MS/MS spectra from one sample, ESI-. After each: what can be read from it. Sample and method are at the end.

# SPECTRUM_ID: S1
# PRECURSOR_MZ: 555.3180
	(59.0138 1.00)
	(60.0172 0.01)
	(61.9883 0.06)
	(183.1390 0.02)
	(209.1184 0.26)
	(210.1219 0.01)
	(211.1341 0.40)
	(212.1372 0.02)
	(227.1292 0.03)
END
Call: Ranked ion formulas (unconfirmed): C30H43N4O6- (score 0.52, explains 92%). Top candidate: [M-H]- of C30H44N4O6. Assuming C30H43N4O6-: fragment formulas: 211.1341 C12H19O3-, 209.1184 C12H17O3-, 59.0138 C2H3O2-. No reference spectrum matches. CE 27.5.

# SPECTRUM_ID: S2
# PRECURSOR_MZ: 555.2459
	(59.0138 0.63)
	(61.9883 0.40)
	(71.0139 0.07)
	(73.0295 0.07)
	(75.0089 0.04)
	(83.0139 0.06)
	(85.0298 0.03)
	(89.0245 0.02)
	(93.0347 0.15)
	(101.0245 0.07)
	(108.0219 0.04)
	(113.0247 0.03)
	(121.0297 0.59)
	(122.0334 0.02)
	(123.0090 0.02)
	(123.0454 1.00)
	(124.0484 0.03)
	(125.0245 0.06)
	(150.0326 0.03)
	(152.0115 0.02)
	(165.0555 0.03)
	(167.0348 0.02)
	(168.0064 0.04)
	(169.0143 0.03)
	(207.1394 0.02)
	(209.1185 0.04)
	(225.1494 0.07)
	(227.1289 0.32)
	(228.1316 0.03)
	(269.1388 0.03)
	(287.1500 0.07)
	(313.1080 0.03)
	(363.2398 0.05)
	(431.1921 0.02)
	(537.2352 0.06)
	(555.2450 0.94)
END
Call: Small ions: 125.0245 C6H5O3-, 123.0454 C7H7O2-, 101.0245 C4H5O3-, 93.0347 C6H5O-, 83.0139 C4H3O2-, 73.0295 C3H5O2-, 71.0139 C3H3O2-, 59.0138 C2H3O2-. Often a marker: 93.0347 (phenolate); isomers are possible. Ranked ion formulas (unconfirmed): C28H35N4O8- (score 0.33, explains 98%). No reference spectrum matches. CE 27.5.

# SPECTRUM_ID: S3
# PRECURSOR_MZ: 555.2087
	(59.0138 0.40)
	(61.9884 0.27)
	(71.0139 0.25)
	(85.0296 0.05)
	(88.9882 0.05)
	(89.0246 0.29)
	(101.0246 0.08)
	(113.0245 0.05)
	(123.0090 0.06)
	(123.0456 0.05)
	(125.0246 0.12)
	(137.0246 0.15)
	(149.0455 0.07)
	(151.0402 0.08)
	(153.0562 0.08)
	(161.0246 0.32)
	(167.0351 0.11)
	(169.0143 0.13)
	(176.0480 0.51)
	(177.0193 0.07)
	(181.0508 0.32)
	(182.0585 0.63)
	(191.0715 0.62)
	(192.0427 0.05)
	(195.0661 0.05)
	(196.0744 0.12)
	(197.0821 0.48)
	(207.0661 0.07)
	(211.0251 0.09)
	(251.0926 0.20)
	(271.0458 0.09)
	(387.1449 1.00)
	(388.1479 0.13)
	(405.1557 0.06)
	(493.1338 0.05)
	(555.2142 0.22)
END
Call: Ranked ion formulas (unconfirmed): C26H35O13- (score 0.66, explains 92%). Assuming C26H35O13-: peaks explained: 405.1557 C21H25O8-, 387.1449 C21H23O7-, 271.0458 C11H11O8-, 251.0926 C13H15O5-, 211.0251 C9H7O6-, 207.0661 C11H11O4-, 197.0821 C10H13O4-, 195.0661 C10H11O4-, 191.0715 C11H11O3-, 181.0508 C9H9O4-, 177.0193 C9H5O4-, 169.0143 C7H5O5-, 167.0351 C8H7O4-, 161.0246 C9H5O3-, 153.0562 C8H9O3-, 151.0402 C8H7O3-, 149.0455 C5H9O5-, 137.0246 C7H5O3-, 125.0246 C6H5O3-, 123.0456 C7H7O2-, 113.0245 C5H5O3-, 101.0246 C4H5O3-, 89.0246 C3H5O3-, 88.9882 C2HO4-, 85.0296 C4H5O2-, 71.0139 C3H3O2-, 59.0138 C2H3O2-. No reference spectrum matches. CE 27.5.

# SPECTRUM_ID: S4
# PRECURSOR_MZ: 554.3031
	(59.0138 0.31) C2H3O2-
	(60.0170 0.02)
	(61.9883 0.33)
	(78.9591 0.06)
	(80.9651 0.01)
	(96.9602 0.04)
	(152.9956 0.01)
	(168.0437 0.01)
	(209.1182 0.06) C12H17O3-
	(210.1218 0.05)
	(242.0800 0.02)
	(279.2328 1.00) C18H31O2-
	(280.2360 0.13)
	(504.3091 0.43)
	(505.3116 0.07)
END
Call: Tentative composition C26H50ClNO7P-. Estimated probability 0.86. CE 27.5.

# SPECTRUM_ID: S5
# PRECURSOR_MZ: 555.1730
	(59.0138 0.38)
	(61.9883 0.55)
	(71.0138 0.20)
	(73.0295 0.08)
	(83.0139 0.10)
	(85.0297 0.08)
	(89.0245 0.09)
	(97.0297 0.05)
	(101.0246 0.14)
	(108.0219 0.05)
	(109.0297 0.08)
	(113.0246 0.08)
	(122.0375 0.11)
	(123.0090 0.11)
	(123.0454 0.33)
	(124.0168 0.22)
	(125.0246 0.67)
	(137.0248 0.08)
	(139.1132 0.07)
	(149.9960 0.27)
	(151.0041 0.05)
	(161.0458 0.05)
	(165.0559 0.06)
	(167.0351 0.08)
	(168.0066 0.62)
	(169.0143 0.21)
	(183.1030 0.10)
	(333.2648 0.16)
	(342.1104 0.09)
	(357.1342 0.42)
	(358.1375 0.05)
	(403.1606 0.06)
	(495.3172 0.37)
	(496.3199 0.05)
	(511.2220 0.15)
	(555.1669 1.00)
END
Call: Small ions: 161.0458 C6H9O5-, 139.1132 C9H15O-, 125.0246 C6H5O3-, 123.0454 C7H7O2-, 113.0246 C5H5O3-, 109.0297 C6H5O2-, 101.0246 C4H5O3-, 97.0297 C5H5O2-, 89.0245 C3H5O3-, 85.0297 C4H5O2-, 83.0139 C4H3O2-, 73.0295 C3H5O2-, 71.0138 C3H3O2-, 59.0138 C2H3O2-. Ranked ion formulas (unconfirmed): C26H27N4O10- (score 0.11, explains 86%). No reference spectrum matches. CE 27.5.

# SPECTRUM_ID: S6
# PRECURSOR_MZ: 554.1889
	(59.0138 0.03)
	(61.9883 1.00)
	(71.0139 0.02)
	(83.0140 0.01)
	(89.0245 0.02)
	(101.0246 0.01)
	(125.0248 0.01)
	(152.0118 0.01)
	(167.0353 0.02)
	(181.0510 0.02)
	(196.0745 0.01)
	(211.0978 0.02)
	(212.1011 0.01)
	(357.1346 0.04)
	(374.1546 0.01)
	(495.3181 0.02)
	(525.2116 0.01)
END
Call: No confident formula. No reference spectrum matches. CE 27.5.

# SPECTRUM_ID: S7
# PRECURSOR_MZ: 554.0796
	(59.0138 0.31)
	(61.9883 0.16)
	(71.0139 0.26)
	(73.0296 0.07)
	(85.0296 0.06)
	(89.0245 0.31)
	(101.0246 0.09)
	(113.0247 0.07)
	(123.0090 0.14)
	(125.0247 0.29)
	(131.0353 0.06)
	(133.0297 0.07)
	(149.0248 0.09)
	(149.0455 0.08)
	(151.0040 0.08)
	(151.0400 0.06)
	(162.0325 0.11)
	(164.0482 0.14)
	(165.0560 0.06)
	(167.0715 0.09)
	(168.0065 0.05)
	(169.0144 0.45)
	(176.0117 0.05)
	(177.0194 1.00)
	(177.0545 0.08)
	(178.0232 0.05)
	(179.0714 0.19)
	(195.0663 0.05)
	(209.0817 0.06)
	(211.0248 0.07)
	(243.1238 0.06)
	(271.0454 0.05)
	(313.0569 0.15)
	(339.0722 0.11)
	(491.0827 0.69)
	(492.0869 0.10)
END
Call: Small ions: 131.0353 C5H7O4-, 125.0247 C6H5O3-, 113.0247 C5H5O3-, 101.0246 C4H5O3-, 89.0245 C3H5O3-, 85.0296 C4H5O2-, 73.0296 C3H5O2-, 71.0139 C3H3O2-, 59.0138 C2H3O2-. Often a marker: 89.0245 (lactate); isomers are possible. Ranked ion formulas (unconfirmed): C14H26N3O16P2- (score 0.43, explains 100%). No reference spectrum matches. CE 27.5.

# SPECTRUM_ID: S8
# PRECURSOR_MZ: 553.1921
	(59.0138 0.07) C2H3O2-
	(67.0188 0.01)
	(69.0345 0.01)
	(71.0138 0.04) C3H3O2-
	(73.0296 0.01)
	(83.0139 0.01)
	(85.0296 0.02) C4H5O2-
	(89.0246 0.03) C3H5O3-
	(95.0140 0.01) C5H3O2-
	(101.0247 0.02) C4H5O3-
	(107.0140 0.05)
	(111.0089 0.02) C5H3O3-
	(113.0243 0.01) C5H5O3-
	(119.0350 0.01)
	(123.0090 0.14)
	(124.0178 0.01)
	(125.0246 0.20) C6H5O3-
	(126.0278 0.01)
	(127.0035 0.01)
	(136.9879 0.01)
	(139.0040 0.03)
	(140.0120 0.02)
	(141.0197 0.02) C6H5O4-
	(151.0038 0.09)
	(153.0192 0.01)
	(168.0066 0.05) C7H4O5-•
	(169.0144 0.30) C7H5O5-
	(170.0178 0.01)
	(211.0249 0.11) C9H7O6-
	(212.0276 0.01)
	(271.0458 0.12) C11H11O8-
	(272.0497 0.01)
	(313.0563 0.03) C13H13O9-
	(373.0777 0.01)
	(391.1307 0.01)
	(553.1916 1.00) C26H33O13- (precursor)
END
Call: [M-H]- of C26H34O13; a weak lead is CC(C=CC1(O)C2(C)COC1(C)CC(=O)C2)OC1OC(COC(=O)c2cc(O)c(O)c(O)c2)C(O)C(O)C1O or something close to it. Estimated probability 0.51. CE 27.5.
Ranked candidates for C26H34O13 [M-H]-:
  CC(C=CC1(O)C2(C)COC1(C)CC(=O)C2)OC1OC(COC(=O)c2cc(O)c(O)c(O)c2)C(O)C(O)C1O (0.34)
  none of these (0.66)

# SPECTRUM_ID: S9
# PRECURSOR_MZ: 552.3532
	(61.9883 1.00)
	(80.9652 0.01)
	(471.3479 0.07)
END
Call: Tentative composition C30H50NO8-. Estimated probability 0.81. CE 27.5.

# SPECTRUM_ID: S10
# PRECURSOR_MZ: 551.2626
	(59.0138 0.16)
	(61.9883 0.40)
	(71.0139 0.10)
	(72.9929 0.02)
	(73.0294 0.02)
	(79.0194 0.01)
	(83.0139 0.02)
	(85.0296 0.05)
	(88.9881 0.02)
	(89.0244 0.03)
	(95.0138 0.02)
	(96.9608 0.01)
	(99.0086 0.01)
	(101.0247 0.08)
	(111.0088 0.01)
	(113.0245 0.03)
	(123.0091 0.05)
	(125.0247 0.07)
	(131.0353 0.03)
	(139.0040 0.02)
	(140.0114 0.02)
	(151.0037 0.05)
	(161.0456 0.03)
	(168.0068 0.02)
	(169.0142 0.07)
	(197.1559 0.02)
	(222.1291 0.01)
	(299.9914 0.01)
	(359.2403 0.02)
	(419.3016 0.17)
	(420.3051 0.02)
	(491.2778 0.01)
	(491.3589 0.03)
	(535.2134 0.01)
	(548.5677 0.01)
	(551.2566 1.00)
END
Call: Small ions: 161.0456 C6H9O5-, 131.0353 C5H7O4-, 125.0247 C6H5O3-, 113.0245 C5H5O3-, 101.0247 C4H5O3-, 89.0244 C3H5O3-, 85.0296 C4H5O2-, 83.0139 C4H3O2-, 73.0294 C3H5O2-, 71.0139 C3H3O2-, 59.0138 C2H3O2-. No confident formula. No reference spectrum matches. CE 27.5.

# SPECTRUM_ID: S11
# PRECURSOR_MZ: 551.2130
	(71.0108 0.04)
	(71.0153 0.16)
	(73.0310 0.06)
	(83.0155 0.04)
	(85.0312 0.07)
	(87.0105 0.03)
	(89.0263 0.07)
	(101.0264 0.14)
	(113.0266 0.07)
	(119.0372 0.04)
	(145.0302 0.04) C9H5O2-
	(160.0167 0.03)
	(227.1286 0.10) C12H19O4-
	(281.1266 0.03)
	(299.0913 0.04)
	(311.0924 0.10) C18H15O5-
	(312.0996 0.04)
	(313.1075 0.06) C18H17O5-
	(341.1024 0.06) C19H17O6-
	(342.1101 0.03)
	(343.1209 0.03)
	(344.1292 0.08)
	(345.1322 0.04)
	(356.1268 0.05)
	(357.1333 0.04)
	(359.1504 0.07) C20H23O6-
	(371.1508 0.06) C21H23O6-
	(373.1306 0.03)
	(491.1545 0.09)
	(503.1558 0.19) C25H27O11- (C2H8O lost)
	(506.1789 0.10) C25H30O11-•
	(518.1790 0.08)
	(521.2024 1.00) C26H33O11- (CH2O lost)
	(522.2051 0.18)
	(533.2020 0.99) C27H33O11- (H2O lost)
	(534.2050 0.17)
END
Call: [M-H]- of C27H36O12; a weak lead is COc1cc(C2Oc3c(OC)cc(CCCOC4OC(CO)C(O)C(O)C4O)cc3C2CO)cc(OC)c1O or something close to it. Estimated probability 0.50. CE 27.5.
Ranked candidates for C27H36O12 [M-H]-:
  COc1cc(C2Oc3c(OC)cc(CCCOC4OC(CO)C(O)C(O)C4O)cc3C2CO)cc(OC)c1O (0.26)
  none of these (0.74)

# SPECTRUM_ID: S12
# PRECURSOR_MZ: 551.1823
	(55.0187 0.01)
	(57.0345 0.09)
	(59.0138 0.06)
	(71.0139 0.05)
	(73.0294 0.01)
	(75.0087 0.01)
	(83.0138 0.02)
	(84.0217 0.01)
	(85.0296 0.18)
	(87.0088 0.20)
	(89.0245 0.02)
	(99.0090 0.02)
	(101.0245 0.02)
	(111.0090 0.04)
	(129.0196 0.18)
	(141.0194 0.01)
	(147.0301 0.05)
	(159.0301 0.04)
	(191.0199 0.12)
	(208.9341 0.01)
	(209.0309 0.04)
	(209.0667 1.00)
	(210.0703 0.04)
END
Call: Small ions: 147.0301 C5H7O5-, 129.0196 C5H5O4-, 87.0088 C3H3O3-, 85.0296 C4H5O2-, 59.0138 C2H3O2-, 57.0345 C3H5O-. Ranked ion formulas (unconfirmed): C32H27N2O7- (score 0.21, explains 90%). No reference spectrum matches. CE 27.5.

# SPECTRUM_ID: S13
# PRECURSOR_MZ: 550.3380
	(59.0138 0.06) C2H3O2-
	(60.9931 0.06) CHO3-
	(61.9883 1.00)
	(85.0660 0.01)
	(409.3119 0.02)
	(425.3423 0.19) C29H45O2-
	(426.3454 0.05)
	(487.3427 0.23)
	(488.3467 0.05)
END
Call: Tentative composition C30H48NO8-. Estimated probability 0.81. CE 27.5.

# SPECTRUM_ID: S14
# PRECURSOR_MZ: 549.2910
	(57.0345 0.03)
	(59.0138 1.00) C2H3O2-
	(61.9883 0.49)
	(71.0139 0.23) C3H3O2-
	(73.0295 0.06) C3H5O2-
	(83.0139 0.05) C4H3O2-
	(85.0296 0.10) C4H5O2-
	(89.0246 0.15) C3H5O3-
	(93.0346 0.04)
	(99.0089 0.03)
	(99.0454 0.03)
	(101.0246 0.18) C4H5O3-
	(113.0246 0.09) C5H5O3-
	(119.0352 0.06) C4H7O4-
	(125.0247 0.05) C6H5O3-
	(136.0168 0.32) C7H4O3-•
	(137.0250 0.06) C7H5O3-
	(151.0402 0.43) C8H7O3-
	(161.0249 0.04) C9H5O3-
	(161.0454 0.05) C6H9O5-
	(169.0146 0.03)
	(179.0566 0.03)
	(209.1188 0.04) C12H17O3-
	(225.1496 0.05) C13H21O3-
	(227.1289 0.24) C12H19O4-
	(243.1244 0.03)
	(287.1502 0.03)
	(297.1237 0.05)
	(353.1137 0.04)
	(387.1450 0.25)
	(387.2751 0.06) C21H39O6-
	(388.1486 0.04)
	(417.2477 0.03)
	(487.2194 0.05) C23H35O11- (C3H10O lost)
	(531.2811 0.06) C26H43O11- (H2O lost)
	(549.2947 0.70) C26H45O12- (precursor)
END
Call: Tentative composition C26H45O12-. Estimated probability 0.89. CE 27.5.

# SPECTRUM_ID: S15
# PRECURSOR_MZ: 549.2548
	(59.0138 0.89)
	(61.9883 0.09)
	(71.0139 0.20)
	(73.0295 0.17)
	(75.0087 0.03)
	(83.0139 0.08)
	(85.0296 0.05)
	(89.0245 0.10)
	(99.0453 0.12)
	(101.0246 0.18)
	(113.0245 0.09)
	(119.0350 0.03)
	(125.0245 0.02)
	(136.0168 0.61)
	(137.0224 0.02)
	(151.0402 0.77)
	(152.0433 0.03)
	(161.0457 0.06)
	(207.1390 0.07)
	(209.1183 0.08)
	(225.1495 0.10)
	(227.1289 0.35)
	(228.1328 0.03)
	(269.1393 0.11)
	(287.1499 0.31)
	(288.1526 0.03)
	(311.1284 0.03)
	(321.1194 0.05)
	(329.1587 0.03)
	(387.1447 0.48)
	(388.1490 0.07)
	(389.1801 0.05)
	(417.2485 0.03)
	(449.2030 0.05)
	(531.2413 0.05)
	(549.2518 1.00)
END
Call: Precursor loses C12H20O10 to 225.1495. Small ions: 161.0457 C6H9O5-, 113.0245 C5H5O3-, 101.0246 C4H5O3-, 99.0453 C5H7O2-, 89.0245 C3H5O3-, 85.0296 C4H5O2-, 83.0139 C4H3O2-, 73.0295 C3H5O2-, 71.0139 C3H3O2-, 59.0138 C2H3O2-. Ranked ion formulas (unconfirmed): C26H37N4O9- (score 0.12, explains 100%). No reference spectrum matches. CE 27.5.

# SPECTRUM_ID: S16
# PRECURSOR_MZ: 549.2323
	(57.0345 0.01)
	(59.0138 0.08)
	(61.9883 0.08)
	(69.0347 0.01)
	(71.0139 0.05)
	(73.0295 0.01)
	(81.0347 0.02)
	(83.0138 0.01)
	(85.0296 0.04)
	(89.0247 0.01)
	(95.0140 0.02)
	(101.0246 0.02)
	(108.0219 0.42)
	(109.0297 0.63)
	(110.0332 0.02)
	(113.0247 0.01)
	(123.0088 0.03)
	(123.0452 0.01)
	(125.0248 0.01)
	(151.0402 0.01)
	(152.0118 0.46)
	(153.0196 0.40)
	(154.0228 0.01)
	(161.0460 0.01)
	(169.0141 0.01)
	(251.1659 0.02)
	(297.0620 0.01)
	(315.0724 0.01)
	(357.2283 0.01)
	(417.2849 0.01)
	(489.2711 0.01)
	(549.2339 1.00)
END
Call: Small ions: 109.0297 C6H5O2-, 85.0296 C4H5O2-, 71.0139 C3H3O2-, 59.0138 C2H3O2-. Ranked ion formulas (unconfirmed): C22H38N4O10P- (score 0.10, explains 98%). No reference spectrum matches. CE 27.5.

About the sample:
Species named by the depositors: Quercus aliena var. acutiserrata
MS platform: Q Exactive
Title: Reference metabolome of Quercus aliena var. acutiserrata, several tissues, redundant spectra removed
